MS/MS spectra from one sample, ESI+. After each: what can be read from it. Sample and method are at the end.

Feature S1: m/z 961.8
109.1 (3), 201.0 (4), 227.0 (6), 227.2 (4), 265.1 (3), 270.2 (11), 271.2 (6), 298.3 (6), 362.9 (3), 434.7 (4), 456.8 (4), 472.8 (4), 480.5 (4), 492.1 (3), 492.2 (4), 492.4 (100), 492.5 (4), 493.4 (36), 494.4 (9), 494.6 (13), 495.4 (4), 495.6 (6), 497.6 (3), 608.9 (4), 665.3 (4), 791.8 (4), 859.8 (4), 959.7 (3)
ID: Ion formula probably C60H106KO6+. Retention 10.4 min.

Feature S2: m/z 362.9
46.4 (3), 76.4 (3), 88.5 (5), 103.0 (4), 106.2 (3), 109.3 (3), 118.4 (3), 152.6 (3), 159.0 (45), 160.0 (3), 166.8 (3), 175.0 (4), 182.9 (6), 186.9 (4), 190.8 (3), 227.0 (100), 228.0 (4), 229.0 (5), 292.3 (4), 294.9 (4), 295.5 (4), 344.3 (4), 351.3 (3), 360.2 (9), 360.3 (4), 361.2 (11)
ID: Likely inorganic or metal-containing ion. A better scan would help confirm this. (p = 0.63). Retention 10.9 min.

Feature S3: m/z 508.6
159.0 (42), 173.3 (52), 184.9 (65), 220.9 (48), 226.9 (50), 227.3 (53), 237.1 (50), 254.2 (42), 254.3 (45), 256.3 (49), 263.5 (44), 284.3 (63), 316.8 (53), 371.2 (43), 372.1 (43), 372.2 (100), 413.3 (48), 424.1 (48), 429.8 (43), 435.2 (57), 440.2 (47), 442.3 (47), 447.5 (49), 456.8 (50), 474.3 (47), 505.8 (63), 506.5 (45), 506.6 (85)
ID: Ion formula probably C34H70NO+. A better scan would help confirm this. Retention 12.5 min.

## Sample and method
Species: Cyanobacteria
Instrument: maXis
Preparation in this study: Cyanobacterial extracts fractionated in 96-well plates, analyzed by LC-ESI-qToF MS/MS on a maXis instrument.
Sample: method: LC-ESI-qToF MS/MS, maXis
Study: Cyanobacteria
